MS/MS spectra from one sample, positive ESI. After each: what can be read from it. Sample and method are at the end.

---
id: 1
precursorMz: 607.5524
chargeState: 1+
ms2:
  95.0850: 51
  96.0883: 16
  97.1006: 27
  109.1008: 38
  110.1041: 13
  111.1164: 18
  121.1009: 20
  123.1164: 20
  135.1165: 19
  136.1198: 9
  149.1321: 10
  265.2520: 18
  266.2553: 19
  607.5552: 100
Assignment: By mass alone: 149.1321 C11H17+, 135.1165 C10H15+, 123.1164 C9H15+, 121.1009 C9H13+, 111.1164 C8H15+, 109.1008 C8H13+, 97.1006 C7H13+, 95.0850 C7H11+. Tentative formulas, best first: C41H71N2O+ (63% of fragment height). RT = 3176 s

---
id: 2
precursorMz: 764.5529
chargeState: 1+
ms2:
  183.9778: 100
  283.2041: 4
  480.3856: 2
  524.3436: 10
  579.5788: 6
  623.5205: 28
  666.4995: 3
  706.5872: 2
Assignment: Best ion formula, uncertain: C44H79NO7P+. A better scan would help confirm this. RT = 3142 s

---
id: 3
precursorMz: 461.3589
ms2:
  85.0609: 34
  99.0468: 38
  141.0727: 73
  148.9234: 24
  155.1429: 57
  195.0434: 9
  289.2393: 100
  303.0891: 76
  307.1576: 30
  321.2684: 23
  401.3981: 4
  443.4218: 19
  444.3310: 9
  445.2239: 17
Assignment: Best ion formula, uncertain: C29H49O4+. A better scan would help confirm this. Much of the strong signal is not assigned to this ion. RT = 3048 s

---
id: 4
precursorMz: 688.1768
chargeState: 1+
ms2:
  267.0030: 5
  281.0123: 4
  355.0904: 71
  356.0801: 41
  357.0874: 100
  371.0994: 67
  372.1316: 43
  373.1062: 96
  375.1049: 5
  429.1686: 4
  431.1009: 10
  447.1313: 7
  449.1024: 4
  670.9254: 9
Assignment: Reads as siloxane background ion. A better scan would help confirm this. Estimated probability 0.93. RT = 3083 s

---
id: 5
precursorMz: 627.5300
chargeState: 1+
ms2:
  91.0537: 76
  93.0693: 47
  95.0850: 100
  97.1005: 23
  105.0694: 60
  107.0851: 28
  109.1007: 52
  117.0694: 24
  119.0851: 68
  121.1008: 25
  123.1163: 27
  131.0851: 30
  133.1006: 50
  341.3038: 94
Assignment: Best ion formula, uncertain: C41H71O4+. RT = 3065 s.
Fragment ions: 91.0537 C7H7+ | 93.0693 C7H9+ | 95.0850 C7H11+ | 97.1005 C7H13+ | 105.0694 C8H9+ | 107.0851 C8H11+ | 109.1007 C8H13+ | 117.0694 C9H9+ | 119.0851 C9H11+ | 121.1008 C9H13+ | 123.1163 C9H15+ | 131.0851 C10H11+ | 133.1006 C10H13+ | 341.3038 C21H41O3+

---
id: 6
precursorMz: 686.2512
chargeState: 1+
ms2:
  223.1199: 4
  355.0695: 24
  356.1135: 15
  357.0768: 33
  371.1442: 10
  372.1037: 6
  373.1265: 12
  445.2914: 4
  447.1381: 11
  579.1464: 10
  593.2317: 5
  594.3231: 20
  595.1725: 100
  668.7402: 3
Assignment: Reads as siloxane background ion. A better scan would help confirm this. Estimated probability 0.93. RT = 3126 s

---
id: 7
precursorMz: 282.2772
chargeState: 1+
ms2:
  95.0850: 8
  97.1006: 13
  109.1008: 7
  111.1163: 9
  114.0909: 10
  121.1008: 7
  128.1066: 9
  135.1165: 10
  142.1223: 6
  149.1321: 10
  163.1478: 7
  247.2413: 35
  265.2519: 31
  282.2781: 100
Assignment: Tentatively the lipid FA 18:1 amide (C18H35NO, [M+H]+). Estimated probability 0.61. RT = 3141 s.
Fragment ions: 95.0850 C7H11+ | 97.1006 C7H13+ | 109.1008 C8H13+ | 111.1163 C8H15+ | 114.0909 C6H12NO+ | 121.1008 C9H13+ | 128.1066 C7H14NO+ | 135.1165 C10H15+ | 142.1223 C8H16NO+ | 149.1321 C11H17+ | 247.2413 C18H31+ | 265.2519 C18H33O+ | 282.2781 C18H36NO+ (precursor)

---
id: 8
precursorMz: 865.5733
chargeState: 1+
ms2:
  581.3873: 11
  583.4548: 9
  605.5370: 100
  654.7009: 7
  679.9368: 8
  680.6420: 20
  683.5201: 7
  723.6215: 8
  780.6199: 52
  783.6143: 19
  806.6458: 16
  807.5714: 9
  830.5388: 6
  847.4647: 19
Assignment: Best ion formula, uncertain: C45H86O13P+. Another ion of the same compound would help confirm this. RT = 3183 s

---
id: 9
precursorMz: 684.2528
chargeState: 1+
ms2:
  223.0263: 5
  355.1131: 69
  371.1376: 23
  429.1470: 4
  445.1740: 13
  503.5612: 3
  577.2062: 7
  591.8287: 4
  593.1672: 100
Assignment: Reads as siloxane background ion. A better scan would help confirm this. Estimated probability 0.93. RT = 3126 s

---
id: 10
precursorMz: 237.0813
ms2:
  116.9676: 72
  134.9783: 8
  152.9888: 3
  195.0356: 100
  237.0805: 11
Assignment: Reads as calcium adduct ion (CaC8H21O3S+). Estimated probability 0.93. RT = 3046 s

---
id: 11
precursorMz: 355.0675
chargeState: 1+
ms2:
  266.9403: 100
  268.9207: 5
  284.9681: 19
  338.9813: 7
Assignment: Reads as inorganic or metal-containing ion. Estimated probability 0.65. RT = 3074 s

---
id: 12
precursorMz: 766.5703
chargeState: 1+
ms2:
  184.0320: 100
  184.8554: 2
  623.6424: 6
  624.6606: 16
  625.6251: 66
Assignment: Best ion formula, uncertain: C44H81NO7P+. RT = 3176 s

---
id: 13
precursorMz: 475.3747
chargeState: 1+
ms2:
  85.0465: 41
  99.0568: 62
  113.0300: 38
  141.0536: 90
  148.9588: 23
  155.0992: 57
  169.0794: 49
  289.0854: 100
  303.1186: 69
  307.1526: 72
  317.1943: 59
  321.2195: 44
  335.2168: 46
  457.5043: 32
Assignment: The ion is C30H51O4+. A better scan would help confirm this. Much of the strong signal is not assigned to this ion. RT = 3059 s

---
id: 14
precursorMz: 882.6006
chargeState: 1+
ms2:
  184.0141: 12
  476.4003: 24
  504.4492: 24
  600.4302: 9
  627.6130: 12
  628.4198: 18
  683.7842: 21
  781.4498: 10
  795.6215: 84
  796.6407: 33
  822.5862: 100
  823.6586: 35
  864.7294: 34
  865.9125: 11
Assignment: Best ion formula, uncertain: C45H89NO13P+. Another ion of the same compound would help confirm this. RT = 3162 s

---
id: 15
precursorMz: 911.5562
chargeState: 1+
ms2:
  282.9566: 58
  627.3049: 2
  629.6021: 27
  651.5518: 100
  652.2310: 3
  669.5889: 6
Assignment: C47H85NaO13P+; most likely C47H85O13P as [M+Na]+. No structure assigned. A better scan would help confirm this. Estimated probability 0.75. RT = 3099 s.
Fragment ions: 629.6021 C46H77+

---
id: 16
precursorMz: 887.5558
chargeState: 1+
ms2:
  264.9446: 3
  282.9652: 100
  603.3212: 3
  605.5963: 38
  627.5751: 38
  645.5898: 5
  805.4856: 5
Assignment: Best ion formula, uncertain: C45H85NaO13P+. A better scan would help confirm this. RT = 3173 s

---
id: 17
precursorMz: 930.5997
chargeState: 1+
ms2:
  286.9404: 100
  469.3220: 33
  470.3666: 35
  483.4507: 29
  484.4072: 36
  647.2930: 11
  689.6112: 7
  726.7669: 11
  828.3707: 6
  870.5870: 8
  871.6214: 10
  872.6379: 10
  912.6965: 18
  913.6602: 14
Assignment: Best ion formula, uncertain: C49H89NO13P+. A better scan would help confirm this. Much of the strong signal is not assigned to this ion. RT = 3043 s

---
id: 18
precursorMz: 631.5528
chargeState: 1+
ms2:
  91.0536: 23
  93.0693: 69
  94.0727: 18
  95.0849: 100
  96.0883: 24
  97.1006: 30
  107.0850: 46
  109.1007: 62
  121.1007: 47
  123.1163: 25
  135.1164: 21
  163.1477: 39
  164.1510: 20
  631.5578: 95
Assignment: By mass alone: 163.1477 C12H19+, 135.1164 C10H15+, 123.1163 C9H15+, 121.1007 C9H13+, 109.1007 C8H13+, 107.0850 C8H11+, 97.1006 C7H13+, 95.0849 C7H11+, 93.0693 C7H9+, 91.0536 C7H7+. Often a marker: 91.0536 (benzyl or tropylium); isomers are possible. Tentative formulas, best first: C43H71N2O+ (76% of fragment height). RT = 3108 s

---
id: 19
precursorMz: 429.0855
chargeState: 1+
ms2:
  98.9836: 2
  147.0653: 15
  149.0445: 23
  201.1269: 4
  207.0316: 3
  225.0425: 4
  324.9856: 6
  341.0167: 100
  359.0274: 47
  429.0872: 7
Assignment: Reads as siloxane background ion. Estimated probability 0.95. RT = 3053 s

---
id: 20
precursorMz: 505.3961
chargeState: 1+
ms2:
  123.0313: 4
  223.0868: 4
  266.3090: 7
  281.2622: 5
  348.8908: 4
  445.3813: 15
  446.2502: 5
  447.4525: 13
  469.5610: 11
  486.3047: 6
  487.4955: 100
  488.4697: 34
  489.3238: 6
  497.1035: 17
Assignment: Best ion formula, uncertain: C30H53N2O4+. A better scan would help confirm this. RT = 3159 s

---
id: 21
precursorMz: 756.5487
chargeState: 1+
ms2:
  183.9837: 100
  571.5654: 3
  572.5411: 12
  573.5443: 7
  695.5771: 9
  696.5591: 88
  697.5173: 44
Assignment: Best ion formula, uncertain: C42H79NO8P+. A better scan would help confirm this. RT = 3102 s

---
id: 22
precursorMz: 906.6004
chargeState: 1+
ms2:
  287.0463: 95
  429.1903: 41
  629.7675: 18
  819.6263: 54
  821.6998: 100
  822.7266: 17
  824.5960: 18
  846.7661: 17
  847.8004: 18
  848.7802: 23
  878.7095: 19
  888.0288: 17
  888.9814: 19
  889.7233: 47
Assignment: Best ion formula, uncertain: C47H89NO13P+. Much of the strong signal is not assigned to this ion. RT = 3093 s

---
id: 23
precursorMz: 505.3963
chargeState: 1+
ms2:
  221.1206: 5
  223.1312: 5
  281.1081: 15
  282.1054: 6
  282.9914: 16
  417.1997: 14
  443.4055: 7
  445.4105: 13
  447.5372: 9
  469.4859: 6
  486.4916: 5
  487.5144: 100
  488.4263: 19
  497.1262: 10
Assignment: Best ion formula, uncertain: C30H53N2O4+. A better scan would help confirm this. Much of the strong signal is not assigned to this ion. RT = 3092 s

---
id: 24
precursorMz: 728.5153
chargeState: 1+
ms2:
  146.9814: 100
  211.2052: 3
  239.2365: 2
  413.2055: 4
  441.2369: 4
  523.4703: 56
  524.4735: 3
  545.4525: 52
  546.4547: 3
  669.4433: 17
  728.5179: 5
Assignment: C38H76NNaO8P+; most likely C38H76NO8P as [M+Na]+. No structure assigned. Class: Glycerophospholipids. Estimated probability 0.90. RT = 3069 s.
Fragment ions: 146.9814 C2H5NaO4P+ | 441.2369 C21H39NaO6P+ | 523.4703 C33H63O4+ | 545.4525 C33H62NaO4+ | 669.4433 C35H67NaO8P+ | 728.5179 C38H76NNaO8P+ (precursor)

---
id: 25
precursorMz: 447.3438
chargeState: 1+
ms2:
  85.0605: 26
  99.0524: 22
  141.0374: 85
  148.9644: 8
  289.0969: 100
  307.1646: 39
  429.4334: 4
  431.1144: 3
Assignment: Best ion formula, uncertain: C28H47O4+. Much of the strong signal is not assigned to this ion. RT = 3156 s

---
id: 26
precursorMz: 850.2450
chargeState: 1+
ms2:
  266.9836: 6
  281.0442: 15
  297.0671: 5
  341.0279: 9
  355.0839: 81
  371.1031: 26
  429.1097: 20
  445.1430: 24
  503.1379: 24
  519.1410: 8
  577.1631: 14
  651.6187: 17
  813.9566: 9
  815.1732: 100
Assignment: Reads as siloxane background ion. A better scan would help confirm this. Estimated probability 0.93. RT = 3063 s

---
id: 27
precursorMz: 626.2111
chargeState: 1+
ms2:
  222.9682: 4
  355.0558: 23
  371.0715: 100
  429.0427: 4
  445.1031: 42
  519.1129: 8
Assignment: Reads as siloxane background ion. A better scan would help confirm this. Estimated probability 0.93. RT = 3071 s

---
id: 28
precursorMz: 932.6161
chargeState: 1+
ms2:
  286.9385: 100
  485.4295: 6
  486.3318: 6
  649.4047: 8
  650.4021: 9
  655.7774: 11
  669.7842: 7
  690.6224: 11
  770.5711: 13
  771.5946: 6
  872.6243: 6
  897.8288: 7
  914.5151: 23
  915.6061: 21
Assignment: Best ion formula, uncertain: C49H91NO13P+. A better scan would help confirm this. Much of the strong signal is not assigned to this ion. RT = 3168 s

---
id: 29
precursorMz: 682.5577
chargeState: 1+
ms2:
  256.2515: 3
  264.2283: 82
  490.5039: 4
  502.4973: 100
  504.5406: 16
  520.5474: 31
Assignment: Tentatively the lipid HexCer 34:1;O2 (C40H77NO8, [M+H-H2O]+). RT = 3149 s

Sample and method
Organism or sample type: Homo sapiens
MS platform: LTQ Orbitrap Velos
Material: Calu-3 2B4 cells
Method: lipidomics, positive mode
Treatment: MERS-CoV delta4b mutant infection
Time: 7 hours
Data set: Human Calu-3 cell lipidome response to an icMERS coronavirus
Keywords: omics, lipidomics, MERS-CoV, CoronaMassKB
